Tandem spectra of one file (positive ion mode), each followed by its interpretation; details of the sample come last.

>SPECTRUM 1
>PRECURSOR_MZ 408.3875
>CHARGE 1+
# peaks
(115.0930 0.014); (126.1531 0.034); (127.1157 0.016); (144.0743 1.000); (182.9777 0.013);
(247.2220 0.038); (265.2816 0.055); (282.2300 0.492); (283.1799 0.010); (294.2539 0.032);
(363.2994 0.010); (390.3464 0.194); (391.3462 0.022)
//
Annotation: Ion formula C26H50NO2+; adduct and structure open. A better scan would help confirm this. Some main peaks are unassigned, so the spectrum may be mixed. It comes off at 49.6 min.

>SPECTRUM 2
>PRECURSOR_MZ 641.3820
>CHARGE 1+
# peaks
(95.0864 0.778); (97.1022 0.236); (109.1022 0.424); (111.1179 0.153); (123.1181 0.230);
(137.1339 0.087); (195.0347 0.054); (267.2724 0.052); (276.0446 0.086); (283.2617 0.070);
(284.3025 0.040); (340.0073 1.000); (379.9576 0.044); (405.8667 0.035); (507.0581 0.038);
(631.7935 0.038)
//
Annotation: By mass alone: 137.1339 C10H17+, 123.1181 C9H15+, 111.1179 C8H15+, 109.1022 C8H13+, 97.1022 C7H13+, 95.0864 C7H11+. It comes off at 61.4 min.

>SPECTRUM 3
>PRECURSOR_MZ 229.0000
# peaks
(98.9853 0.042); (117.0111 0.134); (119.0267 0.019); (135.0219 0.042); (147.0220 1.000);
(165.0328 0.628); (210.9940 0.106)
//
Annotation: Probably not a sample metabolite as such: calcium adduct ion, CaC3H8N3O5Na+. It comes off at 50.9 min.

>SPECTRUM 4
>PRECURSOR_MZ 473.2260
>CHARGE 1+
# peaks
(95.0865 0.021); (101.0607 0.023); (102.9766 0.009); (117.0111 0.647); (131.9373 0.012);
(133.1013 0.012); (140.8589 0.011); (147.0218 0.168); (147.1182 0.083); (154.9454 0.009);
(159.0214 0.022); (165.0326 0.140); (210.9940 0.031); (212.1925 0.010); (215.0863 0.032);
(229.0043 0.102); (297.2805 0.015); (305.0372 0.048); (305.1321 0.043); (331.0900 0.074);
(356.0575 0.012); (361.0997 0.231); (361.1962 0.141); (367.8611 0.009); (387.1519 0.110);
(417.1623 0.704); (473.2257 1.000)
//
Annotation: Precursor loses C4H8 to 417.1623. By mass alone: 147.1182 C11H15+. It comes off at 50.7 min.

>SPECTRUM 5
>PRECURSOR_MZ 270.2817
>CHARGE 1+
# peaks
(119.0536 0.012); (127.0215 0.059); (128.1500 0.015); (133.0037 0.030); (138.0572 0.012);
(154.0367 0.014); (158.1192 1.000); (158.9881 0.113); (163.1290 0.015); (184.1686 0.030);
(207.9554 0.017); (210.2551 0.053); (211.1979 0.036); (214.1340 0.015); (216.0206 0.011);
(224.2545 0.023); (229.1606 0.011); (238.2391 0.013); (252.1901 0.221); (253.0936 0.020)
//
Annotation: Ion formula probably C17H36NO+. Some main peaks are unassigned, so the spectrum may be mixed. It comes off at 53.6 min.

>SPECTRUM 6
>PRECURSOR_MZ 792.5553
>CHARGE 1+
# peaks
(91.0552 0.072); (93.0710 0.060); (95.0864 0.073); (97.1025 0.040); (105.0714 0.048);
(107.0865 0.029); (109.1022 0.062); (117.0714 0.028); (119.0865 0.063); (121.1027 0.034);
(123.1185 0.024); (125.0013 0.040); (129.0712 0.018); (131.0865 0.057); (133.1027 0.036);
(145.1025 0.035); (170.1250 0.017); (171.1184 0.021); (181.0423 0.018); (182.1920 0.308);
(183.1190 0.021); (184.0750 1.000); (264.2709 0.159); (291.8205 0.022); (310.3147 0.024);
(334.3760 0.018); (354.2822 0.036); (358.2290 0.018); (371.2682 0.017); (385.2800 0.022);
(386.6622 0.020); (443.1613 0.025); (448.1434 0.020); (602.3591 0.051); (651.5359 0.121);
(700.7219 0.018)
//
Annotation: Precursor loses C2H8NO4P to 651.5359. By mass alone: 131.0865 C10H11+, 119.0865 C9H11+, 109.1022 C8H13+, 95.0864 C7H11+, 93.0710 C7H9+, 91.0552 C7H7+. It comes off at 58.9 min.

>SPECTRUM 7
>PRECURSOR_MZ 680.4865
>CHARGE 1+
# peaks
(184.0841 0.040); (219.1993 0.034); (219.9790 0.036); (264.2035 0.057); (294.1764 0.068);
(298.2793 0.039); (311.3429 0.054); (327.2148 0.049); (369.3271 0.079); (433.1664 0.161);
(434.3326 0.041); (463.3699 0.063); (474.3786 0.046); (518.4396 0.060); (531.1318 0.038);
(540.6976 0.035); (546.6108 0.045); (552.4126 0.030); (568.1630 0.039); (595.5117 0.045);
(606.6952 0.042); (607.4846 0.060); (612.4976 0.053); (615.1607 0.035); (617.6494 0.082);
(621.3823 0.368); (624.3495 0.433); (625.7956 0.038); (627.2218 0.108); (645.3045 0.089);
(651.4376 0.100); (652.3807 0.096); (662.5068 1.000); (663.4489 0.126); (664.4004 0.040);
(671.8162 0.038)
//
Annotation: Ion formula probably C42H67NO4P+. Another ion of the same compound would help confirm this. Some main peaks are unassigned, so the spectrum may be mixed. It comes off at 60.1 min.

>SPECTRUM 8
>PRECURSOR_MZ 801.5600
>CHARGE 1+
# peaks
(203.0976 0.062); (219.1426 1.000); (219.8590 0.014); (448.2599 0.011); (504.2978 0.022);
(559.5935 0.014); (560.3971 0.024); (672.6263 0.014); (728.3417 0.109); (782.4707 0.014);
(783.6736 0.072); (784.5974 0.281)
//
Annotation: Ion formula probably C48H73N4O6+. Another ion of the same compound would help confirm this. Some main peaks are unassigned, so the spectrum may be mixed. It comes off at 51.0 min.

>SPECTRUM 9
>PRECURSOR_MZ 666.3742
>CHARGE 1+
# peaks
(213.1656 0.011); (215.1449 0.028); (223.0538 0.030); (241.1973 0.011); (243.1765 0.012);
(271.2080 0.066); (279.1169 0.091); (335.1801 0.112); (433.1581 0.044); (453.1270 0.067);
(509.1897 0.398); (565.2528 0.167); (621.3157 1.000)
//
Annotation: Tentative formulas, best first: C35H58NO7P2+ 0.56. The first would be C35H57NO7P2 as [M+H]+. Under C35H58NO7P2+: main product ions: 621.3157 C33H51O7P2+, 565.2528 C29H43O7P2+, 509.1897 C25H35O7P2+, 453.1270 C21H27O7P2+, 433.1581 C19H31O7P2+, 335.1801 C19H28O3P+, 279.1169 C15H20O3P+, 271.2080 C19H27O+. Precursor loses C2H7N to 621.3157. It comes off at 56.2 min.

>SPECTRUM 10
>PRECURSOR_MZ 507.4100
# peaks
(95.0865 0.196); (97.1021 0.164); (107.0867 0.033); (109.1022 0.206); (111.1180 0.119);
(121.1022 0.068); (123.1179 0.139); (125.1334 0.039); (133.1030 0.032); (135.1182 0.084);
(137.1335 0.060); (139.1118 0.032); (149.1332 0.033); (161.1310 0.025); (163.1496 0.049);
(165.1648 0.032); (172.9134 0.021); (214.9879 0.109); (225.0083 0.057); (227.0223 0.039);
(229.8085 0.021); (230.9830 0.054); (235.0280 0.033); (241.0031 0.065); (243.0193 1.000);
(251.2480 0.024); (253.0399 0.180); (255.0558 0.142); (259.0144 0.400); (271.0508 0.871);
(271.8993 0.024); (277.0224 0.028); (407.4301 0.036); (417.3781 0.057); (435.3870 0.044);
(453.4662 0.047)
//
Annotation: By mass alone: 137.1335 C10H17+, 135.1182 C10H15+, 123.1179 C9H15+, 121.1022 C9H13+, 111.1180 C8H15+, 109.1022 C8H13+, 97.1021 C7H13+, 95.0865 C7H11+. It comes off at 56.5 min.

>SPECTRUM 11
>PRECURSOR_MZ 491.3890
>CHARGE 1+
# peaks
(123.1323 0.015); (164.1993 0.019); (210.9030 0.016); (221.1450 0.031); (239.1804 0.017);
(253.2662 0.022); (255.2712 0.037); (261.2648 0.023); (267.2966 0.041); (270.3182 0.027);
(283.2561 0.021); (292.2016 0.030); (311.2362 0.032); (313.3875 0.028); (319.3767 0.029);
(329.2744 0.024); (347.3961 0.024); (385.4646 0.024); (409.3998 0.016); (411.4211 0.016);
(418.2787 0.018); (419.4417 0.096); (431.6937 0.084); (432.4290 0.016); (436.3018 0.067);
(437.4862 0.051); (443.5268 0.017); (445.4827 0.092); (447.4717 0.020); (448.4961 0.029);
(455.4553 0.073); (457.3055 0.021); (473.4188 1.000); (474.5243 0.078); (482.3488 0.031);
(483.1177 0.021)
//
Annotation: Ion formula probably C29H51N2O4+. A better scan would help confirm this. Some main peaks are unassigned, so the spectrum may be mixed. It comes off at 53.4 min.

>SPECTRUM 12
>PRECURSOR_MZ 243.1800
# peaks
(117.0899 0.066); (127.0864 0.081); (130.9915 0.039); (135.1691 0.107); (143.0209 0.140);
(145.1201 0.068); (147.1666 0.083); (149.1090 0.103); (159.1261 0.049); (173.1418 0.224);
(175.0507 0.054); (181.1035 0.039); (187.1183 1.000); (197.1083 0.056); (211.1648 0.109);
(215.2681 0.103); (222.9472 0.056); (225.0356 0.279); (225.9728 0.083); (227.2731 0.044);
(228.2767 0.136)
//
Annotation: Not annotated. It comes off at 52.3 min.

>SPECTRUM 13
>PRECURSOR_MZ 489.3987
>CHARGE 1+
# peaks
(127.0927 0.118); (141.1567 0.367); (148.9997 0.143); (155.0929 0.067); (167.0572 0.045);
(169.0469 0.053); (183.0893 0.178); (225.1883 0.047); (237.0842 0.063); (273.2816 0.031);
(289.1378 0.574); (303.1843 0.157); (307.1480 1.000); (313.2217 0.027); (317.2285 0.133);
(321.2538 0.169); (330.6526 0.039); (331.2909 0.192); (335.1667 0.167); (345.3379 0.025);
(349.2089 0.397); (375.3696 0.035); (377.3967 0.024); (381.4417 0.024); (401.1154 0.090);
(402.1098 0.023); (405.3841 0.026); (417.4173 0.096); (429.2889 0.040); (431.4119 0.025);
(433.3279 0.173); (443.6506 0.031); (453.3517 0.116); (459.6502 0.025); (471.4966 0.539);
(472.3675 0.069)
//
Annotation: Ion formula C31H53O4+; adduct and structure open. A better scan would help confirm this. Some main peaks are unassigned, so the spectrum may be mixed. It comes off at 61.0 min.

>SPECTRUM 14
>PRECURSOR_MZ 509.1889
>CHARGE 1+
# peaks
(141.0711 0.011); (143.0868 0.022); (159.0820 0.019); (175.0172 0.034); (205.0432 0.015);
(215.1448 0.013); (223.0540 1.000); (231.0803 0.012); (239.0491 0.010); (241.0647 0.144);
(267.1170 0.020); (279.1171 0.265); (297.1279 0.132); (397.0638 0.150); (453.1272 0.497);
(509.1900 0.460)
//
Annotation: Reads as metal adduct ion. It comes off at 52.1 min.

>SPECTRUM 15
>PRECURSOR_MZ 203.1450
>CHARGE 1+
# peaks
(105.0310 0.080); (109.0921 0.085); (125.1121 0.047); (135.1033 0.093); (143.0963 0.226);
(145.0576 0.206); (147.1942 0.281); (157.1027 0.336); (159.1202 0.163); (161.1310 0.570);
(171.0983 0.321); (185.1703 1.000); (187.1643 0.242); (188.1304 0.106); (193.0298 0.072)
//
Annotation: Ion formula probably C14H19O+. May be an in-source fragment. Some main peaks are unassigned, so the spectrum may be mixed. It comes off at 56.7 min.

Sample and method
Species: Mus musculus
Mass spectrometer: LTQ Orbitrap Velos
Preparation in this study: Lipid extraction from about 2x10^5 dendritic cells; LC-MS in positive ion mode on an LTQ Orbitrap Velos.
Time: 24 h
Treatment: mock inoculum
Method: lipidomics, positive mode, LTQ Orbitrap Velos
Material: dendritic cells
Project: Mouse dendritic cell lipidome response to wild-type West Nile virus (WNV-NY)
